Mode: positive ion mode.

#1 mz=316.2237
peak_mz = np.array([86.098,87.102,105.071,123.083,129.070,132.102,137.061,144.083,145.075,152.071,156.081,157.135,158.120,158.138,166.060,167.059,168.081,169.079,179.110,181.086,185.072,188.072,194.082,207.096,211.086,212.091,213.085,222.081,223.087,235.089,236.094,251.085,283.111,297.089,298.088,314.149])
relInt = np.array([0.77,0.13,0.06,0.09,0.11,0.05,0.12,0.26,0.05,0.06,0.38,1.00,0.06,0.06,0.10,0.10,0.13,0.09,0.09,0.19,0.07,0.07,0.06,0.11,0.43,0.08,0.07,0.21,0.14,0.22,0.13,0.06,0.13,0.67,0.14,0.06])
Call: Best ion formula, uncertain: C15H30N3O4+. This scan alone may not settle the call. Observed at 3.4 min.
Peak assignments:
  86.098 = C5H12N+
  105.071 = C8H9+
  129.070 = C10H9+
  137.061 = C8H9O2+
  144.083 = C10H10N+
  156.081 = C11H10N+
  157.135 = C8H17N2O+
  158.120 = C8H16NO2+
  168.081 = C9H12O3+•
  169.079 = C11H9N2+

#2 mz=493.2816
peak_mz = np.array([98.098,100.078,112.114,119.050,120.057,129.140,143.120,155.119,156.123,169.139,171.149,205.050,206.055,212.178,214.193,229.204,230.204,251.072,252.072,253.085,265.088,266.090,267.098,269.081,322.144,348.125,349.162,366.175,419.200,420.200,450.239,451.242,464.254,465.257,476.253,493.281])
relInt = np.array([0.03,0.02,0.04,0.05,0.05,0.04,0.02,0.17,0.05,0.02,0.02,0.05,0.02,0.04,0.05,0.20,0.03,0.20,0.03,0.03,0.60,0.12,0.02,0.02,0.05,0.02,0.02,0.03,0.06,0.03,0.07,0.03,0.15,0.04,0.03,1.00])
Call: [M+H]+ of C28H36N4O4; a weak lead is O=C1C2c3cc(ccc3OC2c2ccc(O)cc2)C2CC(O)=NCCCN1CCCCNCCCN2 or something close to it. Observed at 3.5 min.
Peak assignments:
  98.098 = C6H12N+
  112.114 = C7H14N+
  119.050 = C8H7O+
  120.057 = C6H6N3+
  129.140 = C7H17N2+
  155.119 = C8H15N2O+
  212.178 = C11H22N3O+
  214.193 = C11H24N3O+
  229.204 = C11H25N4O+
  251.072 = C16H11O3+
  265.088 = C17H13O3+
  366.175 = C22H24NO4+
  419.200 = C25H27N2O4+
  493.281 = C28H37N4O4+ (precursor)
Chance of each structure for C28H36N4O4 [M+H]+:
  O=C1C2c3cc(ccc3OC2c2ccc(O)cc2)C2CC(O)=NCCCN1CCCCNCCCN2 (35%)
  O=C1CC2NCCCNCCCCN(CCCN1)C(=O)C=Cc1ccc(O)c(c1)Oc1ccc2cc1 (12%)
  O=C1CC2NCCCNCCCCN(CCCN1)C(=O)C1c3c(cccc32)OC1c1ccc(O)cc1 (11%)
  O=C1CC2NCCCCNCCCN(CCCN1)C(=O)C1c3cc2ccc3OC1c1ccc(O)cc1 (6%)
  other (36%)

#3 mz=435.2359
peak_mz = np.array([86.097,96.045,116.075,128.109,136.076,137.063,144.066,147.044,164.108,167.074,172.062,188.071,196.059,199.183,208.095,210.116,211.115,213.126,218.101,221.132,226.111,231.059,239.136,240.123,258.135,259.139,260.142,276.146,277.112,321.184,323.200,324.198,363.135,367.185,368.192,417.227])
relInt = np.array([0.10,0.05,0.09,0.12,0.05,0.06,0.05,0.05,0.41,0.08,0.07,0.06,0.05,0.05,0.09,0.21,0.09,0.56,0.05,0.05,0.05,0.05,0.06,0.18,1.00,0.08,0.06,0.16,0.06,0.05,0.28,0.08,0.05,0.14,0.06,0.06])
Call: Small ions: 128.109 C7H14NO+, 86.097 C5H12N+. Observed at 3.5 min.

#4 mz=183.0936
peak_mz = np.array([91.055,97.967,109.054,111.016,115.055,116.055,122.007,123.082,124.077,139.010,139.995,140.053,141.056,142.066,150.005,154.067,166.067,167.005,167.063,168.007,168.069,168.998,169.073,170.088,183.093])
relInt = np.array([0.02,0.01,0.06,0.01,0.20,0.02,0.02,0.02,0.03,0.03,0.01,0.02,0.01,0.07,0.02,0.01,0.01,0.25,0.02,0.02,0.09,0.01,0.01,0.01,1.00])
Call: Best ion formula, uncertain: C12H11N2+. Observed at 3.5 min.
Peak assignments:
  91.055 = C7H7+
  115.055 = C9H7+
  142.066 = C10H8N+
  154.067 = C11H8N+
  166.067 = C12H8N+
  167.063 = C11H7N2+
  168.069 = C11H8N2+•
  183.093 = C12H11N2+ (precursor)

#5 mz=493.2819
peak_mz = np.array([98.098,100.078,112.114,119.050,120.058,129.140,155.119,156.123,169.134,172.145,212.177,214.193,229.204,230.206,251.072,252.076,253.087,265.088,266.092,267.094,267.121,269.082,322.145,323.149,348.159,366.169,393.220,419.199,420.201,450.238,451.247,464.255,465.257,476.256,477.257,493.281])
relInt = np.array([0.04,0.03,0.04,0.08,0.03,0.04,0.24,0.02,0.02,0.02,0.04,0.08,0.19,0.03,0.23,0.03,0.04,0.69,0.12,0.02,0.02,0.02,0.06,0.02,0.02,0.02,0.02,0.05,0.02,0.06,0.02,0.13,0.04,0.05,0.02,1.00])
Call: Small ions: 129.140 C7H17N2+, 112.114 C7H14N+, 98.098 C6H12N+. Observed at 3.5 min.

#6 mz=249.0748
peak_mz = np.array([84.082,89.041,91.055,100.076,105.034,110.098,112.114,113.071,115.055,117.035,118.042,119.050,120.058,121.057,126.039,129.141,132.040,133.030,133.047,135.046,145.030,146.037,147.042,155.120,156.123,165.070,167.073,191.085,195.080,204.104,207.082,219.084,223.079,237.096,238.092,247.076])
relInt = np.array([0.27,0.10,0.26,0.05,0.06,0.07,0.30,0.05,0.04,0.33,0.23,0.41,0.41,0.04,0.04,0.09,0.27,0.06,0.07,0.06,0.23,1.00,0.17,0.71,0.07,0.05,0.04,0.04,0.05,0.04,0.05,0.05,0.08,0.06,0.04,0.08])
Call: Small ions: 91.055 C7H7+, 89.041 C7H5+, 84.082 C5H10N+. Commonly read as 91.055 (benzyl or tropylium), 84.082 (lysine or pipecolate immonium), though other structures fit. Observed at 3.5 min.

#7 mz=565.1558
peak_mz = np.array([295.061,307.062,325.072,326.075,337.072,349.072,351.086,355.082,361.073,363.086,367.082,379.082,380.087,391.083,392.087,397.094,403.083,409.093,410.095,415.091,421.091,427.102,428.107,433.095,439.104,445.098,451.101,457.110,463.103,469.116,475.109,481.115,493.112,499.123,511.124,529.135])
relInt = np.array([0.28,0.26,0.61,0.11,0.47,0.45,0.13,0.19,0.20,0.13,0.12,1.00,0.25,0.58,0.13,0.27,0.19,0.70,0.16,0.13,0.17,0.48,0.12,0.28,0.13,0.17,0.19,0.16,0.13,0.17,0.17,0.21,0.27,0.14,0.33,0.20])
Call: Composition C26H29O14+; not identified further. Observed at 3.6 min.

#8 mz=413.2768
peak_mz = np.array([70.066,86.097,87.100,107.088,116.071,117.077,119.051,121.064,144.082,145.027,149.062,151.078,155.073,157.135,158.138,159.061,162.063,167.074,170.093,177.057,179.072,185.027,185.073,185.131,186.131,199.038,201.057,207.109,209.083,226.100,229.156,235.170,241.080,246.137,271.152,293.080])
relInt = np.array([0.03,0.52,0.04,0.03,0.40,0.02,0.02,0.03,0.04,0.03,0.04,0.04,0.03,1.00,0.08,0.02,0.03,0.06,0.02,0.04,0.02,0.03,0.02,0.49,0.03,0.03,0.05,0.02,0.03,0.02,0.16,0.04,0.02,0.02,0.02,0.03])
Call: [M+H]+ of C20H36N4O5; a weak lead is CCC(C)C(N)C(=O)NC(CC(C)C)C(=O)NC(C)C(=O)N1CCCC1C(=O)O or something close to it. Likely class: Polypeptides. Observed at 3.7 min.
Peak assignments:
  86.097 = C5H12N+
  116.071 = C5H10NO2+
  144.082 = C10H10N+
  157.135 = C8H17N2O+
  185.131 = C9H17N2O2+
  201.057 = C12H9O3+
  229.156 = C11H21N2O3+

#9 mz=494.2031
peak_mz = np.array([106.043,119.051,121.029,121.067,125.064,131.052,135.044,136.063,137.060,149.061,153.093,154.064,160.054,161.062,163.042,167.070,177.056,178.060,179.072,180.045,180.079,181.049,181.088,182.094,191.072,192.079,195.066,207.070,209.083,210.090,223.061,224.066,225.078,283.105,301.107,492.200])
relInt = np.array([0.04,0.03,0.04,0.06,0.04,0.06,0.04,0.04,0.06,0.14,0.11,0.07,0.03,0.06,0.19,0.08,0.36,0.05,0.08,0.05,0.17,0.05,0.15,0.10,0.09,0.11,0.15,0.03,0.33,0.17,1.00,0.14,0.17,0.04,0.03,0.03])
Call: Likely formula C24H28O10 ([M+NH4]+, ion C24H32NO10+). This scan alone may not settle the call. Observed at 3.7 min.
Peak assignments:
  121.067 = C8H9O+
  137.060 = C8H9O2+
  149.061 = C9H9O2+
  153.093 = C9H13O2+
  161.062 = C10H9O2+
  177.056 = C10H9O3+
  179.072 = C10H11O3+
  180.079 = C10H12O3+•
  181.088 = C10H13O3+
  191.072 = C11H11O3+
  192.079 = C11H12O3+•
  195.066 = C10H11O4+
  209.083 = C11H13O4+
  223.061 = C11H11O5+
  225.078 = C11H13O5+

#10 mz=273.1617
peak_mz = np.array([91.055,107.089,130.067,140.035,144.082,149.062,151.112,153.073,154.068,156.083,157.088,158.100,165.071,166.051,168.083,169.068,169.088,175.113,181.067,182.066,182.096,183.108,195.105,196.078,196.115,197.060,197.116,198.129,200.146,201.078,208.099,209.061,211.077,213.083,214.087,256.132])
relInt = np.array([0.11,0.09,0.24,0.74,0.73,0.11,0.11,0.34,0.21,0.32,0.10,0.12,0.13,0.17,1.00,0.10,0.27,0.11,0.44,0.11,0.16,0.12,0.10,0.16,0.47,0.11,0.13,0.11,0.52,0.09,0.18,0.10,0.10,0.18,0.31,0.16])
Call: Likely formula C16H20N2O2 ([M+H]+, ion C16H21N2O2+). Observed at 3.9 min.
Peak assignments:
  91.055 = C7H7+
  130.067 = C9H8N+
  144.082 = C10H10N+
  149.062 = C9H9O2+
  154.068 = C11H8N+
  156.083 = C11H10N+
  165.071 = C13H9+
  168.083 = C12H10N+
  175.113 = C12H15O+
  181.067 = C13H9O+
  196.078 = C13H10NO+
  196.115 = C14H14N+
  198.129 = C14H16N+
  200.146 = C14H18N+
  214.087 = C13H12NO2+
Chance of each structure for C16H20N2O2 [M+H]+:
  CCCCC1NC(C(=O)O)Cc2c1[nH]c1ccccc21 (5%)
  CC(C)CC1NC(C(=O)O)Cc2c1[nH]c1ccccc21 (5%)
  other (90%)

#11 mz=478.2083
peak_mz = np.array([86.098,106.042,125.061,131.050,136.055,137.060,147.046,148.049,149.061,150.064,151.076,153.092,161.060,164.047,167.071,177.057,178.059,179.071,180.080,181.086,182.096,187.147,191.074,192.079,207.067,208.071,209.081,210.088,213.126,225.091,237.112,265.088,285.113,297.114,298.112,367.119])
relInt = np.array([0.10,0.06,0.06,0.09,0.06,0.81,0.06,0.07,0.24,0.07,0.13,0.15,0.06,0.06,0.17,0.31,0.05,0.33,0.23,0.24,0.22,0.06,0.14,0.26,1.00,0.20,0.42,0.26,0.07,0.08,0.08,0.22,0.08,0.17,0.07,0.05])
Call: Best ion formula, uncertain: C24H32NO9+. Observed at 3.9 min.
Peak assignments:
  125.061 = C7H9O2+
  131.050 = C9H7O+
  137.060 = C8H9O2+
  147.046 = C9H7O2+
  149.061 = C9H9O2+
  151.076 = C9H11O2+
  153.092 = C9H13O2+
  167.071 = C9H11O3+
  177.057 = C10H9O3+
  179.071 = C10H11O3+
  180.080 = C10H12O3+•
  182.096 = C10H14O3+•
  191.074 = C14H9N+•
  192.079 = C11H12O3+•
  207.067 = C11H11O4+
  209.081 = C11H13O4+
  225.091 = C15H13O2+
  297.114 = C18H17O4+
  298.112 = C17H16NO4+
  367.119 = C21H19O6+
Chance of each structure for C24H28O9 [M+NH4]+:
  COc1cc(C(=O)C(C)Oc2c(OC)cc(C=CCO)cc2OC)cc(OC)c1OC(C)=O (in silico) (6%)
  COc1cc(C(OC(C)=O)C(C)Oc2c(OC)cc(C=CC=O)cc2OC)cc(OC)c1O (in silico) (4%)
  other (90%)

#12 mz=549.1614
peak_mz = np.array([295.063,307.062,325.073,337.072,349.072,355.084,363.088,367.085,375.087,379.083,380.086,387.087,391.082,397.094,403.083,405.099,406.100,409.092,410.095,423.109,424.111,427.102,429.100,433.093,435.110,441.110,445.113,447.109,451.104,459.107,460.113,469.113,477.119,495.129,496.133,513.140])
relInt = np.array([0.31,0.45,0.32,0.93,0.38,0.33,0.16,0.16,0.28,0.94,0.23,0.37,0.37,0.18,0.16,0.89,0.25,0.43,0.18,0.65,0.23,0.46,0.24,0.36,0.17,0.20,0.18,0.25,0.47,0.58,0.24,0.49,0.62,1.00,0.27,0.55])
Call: Mass differences fit 2 H2O to 513.140, 3 H2O to 495.129. Observed at 3.9 min.

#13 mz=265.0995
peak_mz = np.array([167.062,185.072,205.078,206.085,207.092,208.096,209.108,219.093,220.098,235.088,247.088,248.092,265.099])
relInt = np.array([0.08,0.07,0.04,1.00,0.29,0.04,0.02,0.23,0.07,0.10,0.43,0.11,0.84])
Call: Likely Perlolyrine, OCc1ccc(-c2nccc3c2[nH]c2ccccc23)o1 (C16H12N2O2, [M+H]+). Observed at 3.9 min.
Peak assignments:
  167.062 = C11H7N2+ from *c1nccc2c1[nH]c1ccccc12
  185.072 = C11H9N2O+
  206.085 = C14H10N2+•
  219.093 = C15H11N2+
  235.088 = C15H11N2O+
  247.088 = C16H11N2O+
  265.099 = C16H13N2O2+ (precursor)
Chance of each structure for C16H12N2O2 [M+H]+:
  Perlolyrine, OCc1ccc(-c2nccc3c2[nH]c2ccccc23)o1 (74%)
  other (26%)

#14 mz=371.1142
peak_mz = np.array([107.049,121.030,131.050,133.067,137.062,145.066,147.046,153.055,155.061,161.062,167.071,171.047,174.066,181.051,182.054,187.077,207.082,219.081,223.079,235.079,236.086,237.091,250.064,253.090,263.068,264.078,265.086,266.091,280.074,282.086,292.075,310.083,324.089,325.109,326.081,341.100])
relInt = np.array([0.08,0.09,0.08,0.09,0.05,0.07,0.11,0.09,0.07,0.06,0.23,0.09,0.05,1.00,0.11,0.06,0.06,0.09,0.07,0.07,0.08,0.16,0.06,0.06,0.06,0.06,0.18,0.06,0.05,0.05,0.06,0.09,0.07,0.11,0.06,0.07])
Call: Likely formula C20H18O7 ([M+H]+, ion C20H19O7+). Observed at 4.0 min.
Peak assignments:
  121.030 = C7H5O2+
  131.050 = C9H7O+
  133.067 = C9H9O+
  145.066 = C10H9O+
  147.046 = C9H7O2+
  153.055 = C8H9O3+
  161.062 = C10H9O2+
  167.071 = C9H11O3+
  181.051 = C9H9O4+
  187.077 = C12H11O2+
  207.082 = C15H11O+
  219.081 = C16H11O+
  235.079 = C16H11O2+
  237.091 = C16H13O2+
  253.090 = C16H13O3+
  325.109 = C19H17O5+

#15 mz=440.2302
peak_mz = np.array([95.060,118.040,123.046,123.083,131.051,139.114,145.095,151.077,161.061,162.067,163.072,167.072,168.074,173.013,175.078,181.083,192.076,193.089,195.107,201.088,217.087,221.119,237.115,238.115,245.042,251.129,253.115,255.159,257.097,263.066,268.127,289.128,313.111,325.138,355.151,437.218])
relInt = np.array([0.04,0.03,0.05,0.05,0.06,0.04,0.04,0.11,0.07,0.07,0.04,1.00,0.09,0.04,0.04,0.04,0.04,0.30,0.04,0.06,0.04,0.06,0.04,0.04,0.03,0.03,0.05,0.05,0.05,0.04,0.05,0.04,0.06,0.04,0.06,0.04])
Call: Best ion formula, uncertain: C22H34NO8+. Observed at 4.1 min.
Peak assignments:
  123.046 = C7H7O2+
  123.083 = C8H11O+
  131.051 = C9H7O+
  139.114 = C9H15O+
  151.077 = C9H11O2+
  161.061 = C10H9O2+
  167.072 = C9H11O3+
  193.089 = C11H13O3+
  217.087 = C13H13O3+
  221.119 = C13H17O3+
Chance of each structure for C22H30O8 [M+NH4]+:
  5,5'-Dimethoxysecoisolariciresinol, COc1cc(CC(CO)C(CO)Cc2cc(OC)c(O)c(OC)c2)cc(OC)c1O (23%)
  other (77%)

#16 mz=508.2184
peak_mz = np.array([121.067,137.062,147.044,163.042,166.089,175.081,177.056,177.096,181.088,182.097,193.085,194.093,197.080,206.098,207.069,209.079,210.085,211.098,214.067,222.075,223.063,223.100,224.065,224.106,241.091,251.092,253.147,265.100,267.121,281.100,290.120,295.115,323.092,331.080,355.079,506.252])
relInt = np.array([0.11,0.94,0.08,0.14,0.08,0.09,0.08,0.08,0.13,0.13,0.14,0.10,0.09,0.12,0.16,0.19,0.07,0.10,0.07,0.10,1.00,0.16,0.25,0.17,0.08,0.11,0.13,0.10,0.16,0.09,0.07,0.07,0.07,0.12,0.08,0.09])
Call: Likely formula C25H30O10 ([M+NH4]+, ion C25H34NO10+). This scan alone may not settle the call. Observed at 4.2 min.
Peak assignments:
  121.067 = C8H9O+
  137.062 = C8H9O2+
  177.056 = C10H9O3+
  181.088 = C10H13O3+
  182.097 = C10H14O3+•
  206.098 = C15H12N+
  207.069 = C11H11O4+
  211.098 = C11H15O4+
  223.063 = C11H11O5+
  223.100 = C12H15O4+
  224.106 = C12H16O4+•
  251.092 = C13H15O5+
  253.147 = C14H21O4+
  267.121 = C21H15+

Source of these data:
Sample origin: Zea mays
Mass spectrometer: maXis
Preparation in this study: Foodomics extraction protocol for silage samples; LC-MS on a maXis QTOF instrument.
Study design: Corn silage samples were collected before and after ensiling (fermentation) for a foodomics metabolomics profile. The design supports comparing pre-fermentation and post-fermentation silage.
Material: corn silage
Treatment: after ensiling
Project: Corn silage samples 2017-2018
Accession: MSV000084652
